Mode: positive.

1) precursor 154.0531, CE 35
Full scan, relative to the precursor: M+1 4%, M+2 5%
W (≤ 8 %)	58.066 [C3H8N+ loss of CH4O3S]; 59.074; 60.082 [C3H10N+ loss of CH2O3S]; 73.089
S (> 33 %)	154.053 [C4H12NO3S+ (precursor)]
Tentative composition C4H12NO3S+. Likely class: Organic sulfonic acids and derivatives. Retention 358 s.
Chance of each structure for C4H11NO3S [M+H]+: trimethyl(sulfomethyl)azanium, C[N+](C)(C)CS(=O)(=O)[O-]: 34%; other: 66%

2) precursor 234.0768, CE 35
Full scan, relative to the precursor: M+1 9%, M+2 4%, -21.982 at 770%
W (≤ 8 %)	58.953; 69.964; 98.863; 128.953; 160.035; 163.003 [C3H8NaO4S+ loss of C4H9N]; 176.035; 178.123; 186.020; 210.899; 217.014; 217.027; 218.153
M (8–33 %)	112.074 [C4H11NNaO+]; 187.883
S (> 33 %)	144.993 [C3H6NaO3S+ loss of C4H11NO]; 234.077 [C7H17NNaO4S+ (precursor)]
Tentatively C[N+](C)(CCO)CCCS(=O)(=O)[O-] (C7H17NO4S, [M+Na]+). Likely class: Organic sulfonic acids and derivatives. Retention 359 s.
Chance of each structure for C7H17NO4S [M+Na]+: C[N+](C)(CCO)CCCS(=O)(=O)[O-]: 54%; other: 46%

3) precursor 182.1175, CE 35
W (≤ 8 %)	92.032; 95.049 [C6H7O+ loss of C4H9NO]; 100.049; 105.046; 122.060 [C7H8NO+ loss of C3H8O]; 140.959
M (8–33 %)	124.040 [C6H6NO2+ loss of C4H10]; 135.992
S (> 33 %)	182.118 [C10H16NO2+ (precursor)]
Tentative composition C10H16NO2+. The spectrum may be mixed. Retention 360 s.
Chance of each structure: 6-ethyl-2,3-dihydro-1,4-benzodioxine, CCc1ccc2c(c1)OCCO2 as [M+NH4]+: 12%; Hexapropymate, C#CCC1(OC(N)=O)CCCCC1 as [M+H]+: 3%; other: 85%

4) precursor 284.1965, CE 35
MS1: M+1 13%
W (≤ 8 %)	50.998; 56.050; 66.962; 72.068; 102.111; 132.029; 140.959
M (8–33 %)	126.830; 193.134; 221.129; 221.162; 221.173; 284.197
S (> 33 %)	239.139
Tentative composition C14H26N3O3+. A better scan would help confirm this. Retention 362 s.

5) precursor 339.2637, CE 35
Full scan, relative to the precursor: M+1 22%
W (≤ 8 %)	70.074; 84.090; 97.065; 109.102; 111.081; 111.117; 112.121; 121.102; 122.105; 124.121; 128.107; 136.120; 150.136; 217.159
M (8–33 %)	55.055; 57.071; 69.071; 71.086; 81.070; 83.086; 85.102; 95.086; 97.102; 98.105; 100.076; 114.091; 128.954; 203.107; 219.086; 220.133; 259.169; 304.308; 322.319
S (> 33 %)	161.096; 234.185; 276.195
Small ions: 128.107 C7H14NO+, 121.102 C9H13+, 114.091 C6H12NO+, 111.117 C8H15+, 111.081 C7H11O+, 109.102 C8H13+, 100.076 C5H10NO+, 97.102 C7H13+, 97.065 C6H9O+, 95.086 C7H11+, 85.102 C6H13+, 83.086 C6H11+, 81.070 C6H9+, 71.086 C5H11+, 69.071 C5H9+. Retention 363 s.

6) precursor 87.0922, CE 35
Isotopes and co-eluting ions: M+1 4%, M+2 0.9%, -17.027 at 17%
W (≤ 8 %)	53.039; 58.066
M (8–33 %)	87.092 [C4H11N2+ (precursor)]
S (> 33 %)	70.066 [C4H8N+ loss of NH3]
Likely formula C4H10N2 ([M+H]+, ion C4H11N2+). Retention 363 s.
Chance of each structure for C4H10N2 [M+H]+: 2-methylprop-1-ene-1,1-diamine, CC(C)=C(N)N: 11%; 1-imino-2-methylpropan-2-amine, CC(C)(N)C=N: 4%; but-3-ene-1,1-diamine, C=CCC(N)N: 4%; 2-(methylideneamino)propan-2-amine, C=NC(C)(C)N: 4%; pyrrolidin-3-amine, NC1CCNC1: 3%; other: 74%

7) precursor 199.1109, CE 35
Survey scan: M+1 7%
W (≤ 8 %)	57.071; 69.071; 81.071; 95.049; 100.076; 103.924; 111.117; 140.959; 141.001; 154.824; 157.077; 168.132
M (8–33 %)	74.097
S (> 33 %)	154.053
Neutral losses: C2H7N to 154.053. Small ions: 74.097 C4H12N+. Retention 364 s.

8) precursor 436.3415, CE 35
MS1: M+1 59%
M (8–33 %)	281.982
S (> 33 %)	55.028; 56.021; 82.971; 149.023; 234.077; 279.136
Tentative composition C26H46NO4+. Retention 365 s.

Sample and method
MS platform: Q Exactive
Study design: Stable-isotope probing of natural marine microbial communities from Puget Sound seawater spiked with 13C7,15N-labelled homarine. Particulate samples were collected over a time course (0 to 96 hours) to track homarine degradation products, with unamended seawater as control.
This injection: setting: Puget Sound seawater, 8 m depth, summer; latitude and longitude as deposited: 48.15 N, 123.01 W; method: HILIC positive mode DDA; time: 0 hours; material: marine particulate matter on filter; treatment: unamended control (no labelled homarine)
Data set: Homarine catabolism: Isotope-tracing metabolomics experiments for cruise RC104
